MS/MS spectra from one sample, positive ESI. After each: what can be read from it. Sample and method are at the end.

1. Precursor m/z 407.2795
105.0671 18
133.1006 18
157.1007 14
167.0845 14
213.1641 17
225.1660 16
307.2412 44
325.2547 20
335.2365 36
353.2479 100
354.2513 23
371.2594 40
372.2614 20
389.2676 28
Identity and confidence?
Likely formula C24H38O5 ([M+H]+, ion C24H39O5+). RT = 3.0 min

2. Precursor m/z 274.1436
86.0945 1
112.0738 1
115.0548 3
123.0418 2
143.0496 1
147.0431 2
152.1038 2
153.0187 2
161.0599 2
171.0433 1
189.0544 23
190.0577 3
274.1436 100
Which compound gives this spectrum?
Ion formula C16H20NO3+; adduct and structure open. A better scan would help confirm this. RT = 3.0 min.
Peaks:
- 147.0431 = C9H7O2+
- 161.0599 = C10H9O2+
- 171.0433 = C11H7O2+
- 189.0544 = C11H9O3+ loss of C5H11N
- 274.1436 = precursor

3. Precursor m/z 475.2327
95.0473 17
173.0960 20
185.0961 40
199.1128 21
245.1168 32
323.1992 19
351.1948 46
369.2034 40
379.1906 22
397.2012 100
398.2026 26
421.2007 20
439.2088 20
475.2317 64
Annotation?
Ion formula C26H35O8+; adduct and structure open. RT = 3.0 min.
Peaks:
- 173.0960 = C12H13O+
- 185.0961 = C13H13O+
- 245.1168 = C15H17O3+
- 323.1992 = C22H27O2+
- 351.1948 = C23H27O3+
- 369.2034 = C23H29O4+
- 439.2088 = C26H31O6+ loss of 2 H2O
- 475.2317 = precursor
Ranked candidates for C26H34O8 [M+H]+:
- Terretonin D, C=C1CC2C3(C)CCC(=O)C(C)(C)C3C(=O)C(O)C2(C)C2C(=O)OC(C)(C(=O)OC)C(=O)C12C: 0.07
- Terreustoxin E, C=C1CC2C3(C)CCC(=O)C(C)(C)C3C(=O)C(O)C2(C)C2(C(=O)OC)C(=O)C(C)OC(=O)C12C: 0.05
- not listed: 0.88

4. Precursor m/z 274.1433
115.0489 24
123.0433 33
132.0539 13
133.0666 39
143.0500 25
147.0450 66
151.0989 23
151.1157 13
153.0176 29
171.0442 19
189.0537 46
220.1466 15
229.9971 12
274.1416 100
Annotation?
Ion formula C16H20NO3+; adduct and structure open. A better scan would help confirm this. RT = 3.0 min

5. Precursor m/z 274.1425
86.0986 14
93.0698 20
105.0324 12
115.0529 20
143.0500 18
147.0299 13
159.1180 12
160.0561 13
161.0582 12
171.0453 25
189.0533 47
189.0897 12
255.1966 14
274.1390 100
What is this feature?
Low-mass fragments fit 93.0698 C7H9+. RT = 3.1 min

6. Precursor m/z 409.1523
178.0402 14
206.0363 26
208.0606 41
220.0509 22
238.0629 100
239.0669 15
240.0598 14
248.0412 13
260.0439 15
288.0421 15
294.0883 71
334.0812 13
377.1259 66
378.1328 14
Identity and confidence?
Likely amlodipine, CCOC(=O)C1=C(COCCN)NC(C)=C(C(=O)OC)C1c1ccccc1Cl (C20H25ClN2O5, [M+H]+). RT = 3.1 min.
Peaks:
- 178.0402 = C10H9ClN+
- 206.0363 = C11H9ClNO+
- 220.0509 = C12H11ClNO+
- 248.0412 = C11H8N2O5+•
- 260.0439 = C11H13ClO5+•
- 294.0883 = C15H17ClNO3+
- 334.0812 = C17H17ClNO4+ (piece *C1=C(C(=O)OCC)C(c2ccccc2Cl)C(C(=O)OC)=C(C)N1)
- 377.1259 = C19H22ClN2O4+ loss of CH4O
- 378.1328 = C19H23ClN2O4+•
Ranked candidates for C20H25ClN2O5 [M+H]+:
- amlodipine, CCOC(=O)C1=C(COCCN)NC(C)=C(C(=O)OC)C1c1ccccc1Cl: 0.90
- not listed: 0.10

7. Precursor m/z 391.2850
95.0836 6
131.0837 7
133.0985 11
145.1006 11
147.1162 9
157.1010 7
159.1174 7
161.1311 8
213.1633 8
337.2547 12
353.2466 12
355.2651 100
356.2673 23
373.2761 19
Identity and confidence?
Ion formula C24H39O4+; adduct and structure open. A better scan would help confirm this. RT = 3.1 min

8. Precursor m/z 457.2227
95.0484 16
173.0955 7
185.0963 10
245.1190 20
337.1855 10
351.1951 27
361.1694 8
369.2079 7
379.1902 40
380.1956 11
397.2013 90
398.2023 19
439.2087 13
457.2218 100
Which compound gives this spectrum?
Tentative composition C26H33O7+. A better scan would help confirm this. RT = 3.1 min

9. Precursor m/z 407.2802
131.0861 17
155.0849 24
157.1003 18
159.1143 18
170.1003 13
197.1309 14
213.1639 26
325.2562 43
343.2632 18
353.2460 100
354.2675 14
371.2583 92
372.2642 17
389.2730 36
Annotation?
Likely formula C24H38O5 ([M+H]+, ion C24H39O5+). RT = 3.1 min

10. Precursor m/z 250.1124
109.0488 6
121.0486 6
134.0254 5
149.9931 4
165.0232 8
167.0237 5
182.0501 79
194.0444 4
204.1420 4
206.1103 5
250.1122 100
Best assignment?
Ion formula C11H16N5S+; adduct and structure open. A better scan would help confirm this. RT = 3.1 min

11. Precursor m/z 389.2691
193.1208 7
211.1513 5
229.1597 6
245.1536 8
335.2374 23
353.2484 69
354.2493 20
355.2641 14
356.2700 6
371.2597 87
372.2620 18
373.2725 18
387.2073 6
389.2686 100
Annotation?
Ion formula C24H37O4+; adduct and structure open. A better scan would help confirm this. RT = 3.1 min

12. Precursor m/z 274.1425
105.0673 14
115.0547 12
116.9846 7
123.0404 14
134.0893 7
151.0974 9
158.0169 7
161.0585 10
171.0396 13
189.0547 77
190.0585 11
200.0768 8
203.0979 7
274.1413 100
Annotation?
Tentative composition C16H20NO3+. A better scan would help confirm this. RT = 3.2 min.
Peaks:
- 161.0585 = C10H9O2+
- 189.0547 = C11H9O3+ loss of C5H11N
- 274.1413 = precursor

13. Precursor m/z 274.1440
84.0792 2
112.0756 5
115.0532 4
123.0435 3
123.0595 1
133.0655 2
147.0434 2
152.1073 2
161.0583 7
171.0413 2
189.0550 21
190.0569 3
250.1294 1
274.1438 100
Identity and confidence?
Ion formula C16H20NO3+; adduct and structure open. A better scan would help confirm this. RT = 3.2 min

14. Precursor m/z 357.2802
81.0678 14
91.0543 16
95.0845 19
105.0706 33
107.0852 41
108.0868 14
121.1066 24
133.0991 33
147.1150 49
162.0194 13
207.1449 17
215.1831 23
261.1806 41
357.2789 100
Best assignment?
Low-mass fragments fit 107.0852 C8H11+, 95.0845 C7H11+, 91.0543 C7H7+. Possible markers: 91.0543 (benzyl or tropylium). RT = 3.2 min

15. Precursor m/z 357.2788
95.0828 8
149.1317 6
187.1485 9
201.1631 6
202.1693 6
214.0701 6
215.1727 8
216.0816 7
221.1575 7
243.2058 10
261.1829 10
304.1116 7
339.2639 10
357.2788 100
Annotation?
Tentative composition C24H37O2+. RT = 3.2 min

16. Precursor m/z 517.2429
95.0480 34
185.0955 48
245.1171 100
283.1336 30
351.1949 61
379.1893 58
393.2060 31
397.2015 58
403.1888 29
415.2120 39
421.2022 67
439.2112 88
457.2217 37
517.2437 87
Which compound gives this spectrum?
Likely formula C28H36O9 ([M+H]+, ion C28H37O9+). RT = 3.2 min

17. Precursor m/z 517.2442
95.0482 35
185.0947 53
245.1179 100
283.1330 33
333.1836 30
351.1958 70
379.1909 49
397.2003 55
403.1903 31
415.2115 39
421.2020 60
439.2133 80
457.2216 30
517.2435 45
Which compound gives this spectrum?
Ion formula C28H37O9+; adduct and structure open. A better scan would help confirm this. RT = 3.3 min

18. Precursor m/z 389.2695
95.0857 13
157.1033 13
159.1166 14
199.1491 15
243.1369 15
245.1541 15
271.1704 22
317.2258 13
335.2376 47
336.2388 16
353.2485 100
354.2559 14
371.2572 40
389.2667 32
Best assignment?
Ion formula C24H37O4+; adduct and structure open. A better scan would help confirm this. RT = 3.3 min

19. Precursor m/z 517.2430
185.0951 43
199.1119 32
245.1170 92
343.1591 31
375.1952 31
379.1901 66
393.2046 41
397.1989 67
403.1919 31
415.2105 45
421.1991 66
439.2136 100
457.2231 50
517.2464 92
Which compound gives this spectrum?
No confident match or formula. RT = 3.3 min

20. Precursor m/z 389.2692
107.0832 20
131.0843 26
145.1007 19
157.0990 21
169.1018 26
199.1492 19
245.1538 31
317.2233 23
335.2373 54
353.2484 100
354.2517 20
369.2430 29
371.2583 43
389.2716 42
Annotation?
Ion formula C24H37O4+; adduct and structure open. RT = 3.3 min

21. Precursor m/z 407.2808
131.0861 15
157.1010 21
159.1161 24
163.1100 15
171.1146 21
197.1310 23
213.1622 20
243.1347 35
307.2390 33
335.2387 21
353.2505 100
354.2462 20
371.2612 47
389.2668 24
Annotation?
Ion formula C24H39O5+; adduct and structure open. A better scan would help confirm this. RT = 3.3 min

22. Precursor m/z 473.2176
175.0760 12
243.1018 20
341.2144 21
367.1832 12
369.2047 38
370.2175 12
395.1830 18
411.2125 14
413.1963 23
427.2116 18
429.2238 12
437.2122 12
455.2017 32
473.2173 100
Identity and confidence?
Tentative composition C26H33O8+. RT = 3.3 min

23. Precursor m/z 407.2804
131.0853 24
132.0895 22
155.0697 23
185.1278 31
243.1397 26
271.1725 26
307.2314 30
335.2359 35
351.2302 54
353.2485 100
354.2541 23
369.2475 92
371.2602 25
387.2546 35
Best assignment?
Tentative composition C24H39O5+. A better scan would help confirm this. Some main peaks are unassigned, so the spectrum may be mixed. RT = 3.3 min

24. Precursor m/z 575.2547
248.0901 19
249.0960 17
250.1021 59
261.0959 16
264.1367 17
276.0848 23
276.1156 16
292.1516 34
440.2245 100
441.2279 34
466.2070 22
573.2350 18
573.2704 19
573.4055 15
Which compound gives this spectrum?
Tentatively CC(C)c1c(C(=O)Nc2cccc(O)c2)c(-c2ccccc2)c(-c2ccc(F)cc2)n1CCC(O)CC(O)CC(=O)O or a related isomer (C33H35FN2O6, [M+H]+). Class: Pyrroles. RT = 3.4 min.
Peaks:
- 248.0901 = C13H14NO4+
- 250.1021 = C17H13FN+
- 264.1367 = C18H18NO+
- 276.0848 = C14H14NO5+
- 440.2245 = C29H29FN2O+•
- 466.2070 = C26H30N2O6+•
Ranked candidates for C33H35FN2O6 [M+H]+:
- para-Hydroxyatorvastatin, CC(C)c1c(C(=O)Nc2ccc(O)cc2)c(-c2ccccc2)c(-c2ccc(F)cc2)n1CCC(O)CC(O)CC(=O)O: 0.30
- ortho-Hydroxyatorvastatin, CC(C)c1c(C(=O)Nc2ccccc2O)c(-c2ccccc2)c(-c2ccc(F)cc2)n1CCC(O)CC(O)CC(=O)O: 0.28
- CC(C)c1c(C(=O)Nc2cccc(O)c2)c(-c2ccccc2)c(-c2ccc(F)cc2)n1CCC(O)CC(O)CC(=O)O: 0.09
- not listed: 0.33

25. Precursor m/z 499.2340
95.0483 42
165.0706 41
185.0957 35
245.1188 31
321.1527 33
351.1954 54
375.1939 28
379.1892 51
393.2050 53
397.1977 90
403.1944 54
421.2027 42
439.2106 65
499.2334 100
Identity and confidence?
Mass differences fit C2H4O2 to 439.2106. Low-mass fragments fit 95.0483 C6H7O+. RT = 3.4 min

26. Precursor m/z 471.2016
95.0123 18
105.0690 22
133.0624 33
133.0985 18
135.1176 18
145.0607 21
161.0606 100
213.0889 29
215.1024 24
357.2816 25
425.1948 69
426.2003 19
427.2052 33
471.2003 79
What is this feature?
Ion formula C26H31O8+; adduct and structure open. RT = 3.4 min

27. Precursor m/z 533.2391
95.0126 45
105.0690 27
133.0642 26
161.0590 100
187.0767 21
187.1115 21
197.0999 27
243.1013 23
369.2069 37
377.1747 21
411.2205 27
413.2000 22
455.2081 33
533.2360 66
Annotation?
Low-mass fragments fit 105.0690 C8H9+, 95.0126 C5H3O2+. RT = 3.4 min

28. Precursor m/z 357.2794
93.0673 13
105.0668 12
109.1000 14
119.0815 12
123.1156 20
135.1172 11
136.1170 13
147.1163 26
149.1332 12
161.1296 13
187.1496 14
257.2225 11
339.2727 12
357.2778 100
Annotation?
Tentative composition C24H37O2+. RT = 3.4 min

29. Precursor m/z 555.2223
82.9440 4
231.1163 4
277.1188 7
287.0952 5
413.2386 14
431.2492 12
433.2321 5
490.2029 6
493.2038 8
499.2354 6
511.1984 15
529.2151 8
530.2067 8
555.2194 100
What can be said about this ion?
Mass differences fit C12H20O10 to 231.1163. RT = 3.4 min

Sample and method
Species: Homo sapiens
MS platform: maXis
Clinical group: healthy
Material: feces
Method: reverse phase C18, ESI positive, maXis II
Extract: methanol-water (1:1)
Dataset: twin study
Accession: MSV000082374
